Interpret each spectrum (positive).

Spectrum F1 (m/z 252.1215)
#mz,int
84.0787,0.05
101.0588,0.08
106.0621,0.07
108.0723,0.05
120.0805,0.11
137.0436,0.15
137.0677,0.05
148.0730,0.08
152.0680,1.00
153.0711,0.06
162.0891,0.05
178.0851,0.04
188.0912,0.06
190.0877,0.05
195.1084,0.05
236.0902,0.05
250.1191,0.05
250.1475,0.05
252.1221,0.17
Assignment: Ion formula probably C13H18NO4+. The call may need more than this one scan. It comes off at 0.5 min.
Peak assignments: m/z 236.0902 C12H14NO4+ loss of CH4; m/z 188.0912 C8H14NO4+ loss of C5H4; m/z 178.0851 C10H12NO2+ loss of C3H6O2; m/z 162.0891 C10H12NO+ loss of C3H6O3; m/z 152.0680 C8H10NO2+; m/z 148.0730 C9H10NO+; m/z 120.0805 C8H10N+; m/z 101.0588 C5H9O2+; m/z 84.0787 C5H10N+

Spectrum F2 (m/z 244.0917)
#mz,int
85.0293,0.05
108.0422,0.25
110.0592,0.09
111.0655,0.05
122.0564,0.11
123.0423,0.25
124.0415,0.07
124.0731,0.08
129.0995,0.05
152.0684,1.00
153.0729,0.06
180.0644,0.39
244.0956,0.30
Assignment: Tentative formulas, best first: C9H14N3O5+ (90% of fragment height). The first would be C9H13N3O5 as [M+H]+. Assuming C9H14N3O5+: peaks explained: 152.0684 C8H10NO2+, 129.0995 C6H13N2O+, 124.0731 C7H10NO+, 123.0423 C7H7O2+, 110.0592 C6H8NO+, 108.0422 C6H6NO+. It comes off at 0.7 min.

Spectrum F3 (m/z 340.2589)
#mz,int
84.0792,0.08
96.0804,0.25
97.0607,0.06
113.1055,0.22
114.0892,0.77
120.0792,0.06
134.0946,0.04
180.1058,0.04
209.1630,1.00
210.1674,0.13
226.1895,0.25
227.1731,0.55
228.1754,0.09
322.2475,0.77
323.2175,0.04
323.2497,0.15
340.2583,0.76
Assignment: Likely O=C1CCCCCNC(=O)CCCCCNC(=O)CCCCCN1 (C18H33N3O3, [M+H]+). Likely class: Lactams. It comes off at 2.7 min.
Ranked candidates for C18H33N3O3 [M+H]+: O=C1CCCCCNC(=O)CCCCCNC(=O)CCCCCN1 (74%); none of these (26%)
Peak assignments: m/z 340.2583 C18H34N3O3+ (precursor); m/z 322.2475 C18H32N3O2+ loss of H2O; m/z 227.1731 C12H23N2O2+; m/z 226.1895 C12H24N3O+; m/z 209.1630 C12H21N2O+; m/z 120.0792 C8H10N+; m/z 114.0892 C6H12NO+; m/z 113.1055 C6H13N2+; m/z 96.0804 C6H10N+; m/z 84.0792 C5H10N+

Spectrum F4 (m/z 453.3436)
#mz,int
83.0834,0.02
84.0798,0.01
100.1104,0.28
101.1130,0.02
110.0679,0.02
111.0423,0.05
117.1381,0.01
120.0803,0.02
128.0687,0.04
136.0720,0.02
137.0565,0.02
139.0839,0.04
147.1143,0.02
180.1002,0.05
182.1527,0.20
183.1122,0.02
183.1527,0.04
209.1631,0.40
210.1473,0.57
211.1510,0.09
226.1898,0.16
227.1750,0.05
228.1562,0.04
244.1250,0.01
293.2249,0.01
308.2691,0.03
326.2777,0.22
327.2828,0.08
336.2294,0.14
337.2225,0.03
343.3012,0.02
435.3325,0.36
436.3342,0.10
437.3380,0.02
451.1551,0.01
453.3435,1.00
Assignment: Tentative formulas, best first: C24H45N4O4+ (93% of fragment height). The first would be C24H44N4O4 as [M+H]+. Assuming C24H45N4O4+: fragment formulas: 435.3325 C24H43N4O3+, 337.2225 C17H29N4O3+, 326.2777 C18H36N3O2+, 308.2691 C18H34N3O+, 228.1562 C12H22NO3+, 227.1750 C12H23N2O2+, 226.1898 C12H24N3O+, 210.1473 C12H20NO2+, 209.1631 C12H21N2O+, 182.1527 C11H20NO+, 180.1002 C10H14NO2+, 139.0839 C7H11N2O+, 128.0687 C6H10NO2+, 111.0423 C6H7O2+, 100.1104 C6H14N+. It comes off at 3.3 min.

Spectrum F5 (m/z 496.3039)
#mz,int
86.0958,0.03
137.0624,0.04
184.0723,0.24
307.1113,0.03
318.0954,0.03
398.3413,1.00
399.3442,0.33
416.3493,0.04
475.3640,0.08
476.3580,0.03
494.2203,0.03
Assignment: Ion formula probably C27H46NO5S+. It comes off at 4.1 min.

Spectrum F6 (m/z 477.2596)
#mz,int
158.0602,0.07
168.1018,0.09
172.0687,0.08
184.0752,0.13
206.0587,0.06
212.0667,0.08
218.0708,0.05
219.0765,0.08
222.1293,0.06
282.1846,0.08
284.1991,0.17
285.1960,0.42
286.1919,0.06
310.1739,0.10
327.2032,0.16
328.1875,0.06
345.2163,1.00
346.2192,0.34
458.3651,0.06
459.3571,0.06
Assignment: Losses from the precursor: C5H8O4 to 345.2163. By mass alone: 172.0687 C6H10N3O3+. It comes off at 4.5 min.

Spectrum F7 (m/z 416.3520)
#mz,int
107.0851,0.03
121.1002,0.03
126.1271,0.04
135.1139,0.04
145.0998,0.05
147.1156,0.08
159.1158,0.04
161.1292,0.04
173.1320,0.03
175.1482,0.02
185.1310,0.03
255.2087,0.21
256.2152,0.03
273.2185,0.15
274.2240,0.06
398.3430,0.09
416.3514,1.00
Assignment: Likely Tomatidine, CC1CCC2(NC1)OC1CC3C4CCC5CC(O)CCC5(C)C4CCC3(C)C1C2C (C27H45NO2, [M+H]+). Likely class: Steroids and steroid derivatives. It comes off at 5.3 min.
Ranked candidates for C27H45NO2 [M+H]+: Tomatidine, CC1CCC2(NC1)OC1CC3C4CCC5CC(O)CCC5(C)C4CCC3(C)C1C2C (87%); none of these (13%)
Peak assignments: m/z 416.3514 C27H46NO2+ (precursor); m/z 273.2185 C19H29O+; m/z 255.2087 C19H27+; m/z 185.1310 C14H17+; m/z 173.1320 C13H17+; m/z 159.1158 C12H15+; m/z 147.1156 C11H15+; m/z 145.0998 C11H13+; m/z 126.1271 C8H16N+; m/z 121.1002 C9H13+; m/z 107.0851 C8H11+

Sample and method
Organism: Homo sapiens
Mass spectrometer: impact
Study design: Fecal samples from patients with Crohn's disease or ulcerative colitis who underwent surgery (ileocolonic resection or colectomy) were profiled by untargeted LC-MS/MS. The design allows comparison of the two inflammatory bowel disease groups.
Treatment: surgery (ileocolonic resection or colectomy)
Clinical group: ulcerative colitis
Material: feces
Title: SEED Grants - IBD Fecal
Tags: GNPS, IBD, Fecal, Metabolomics
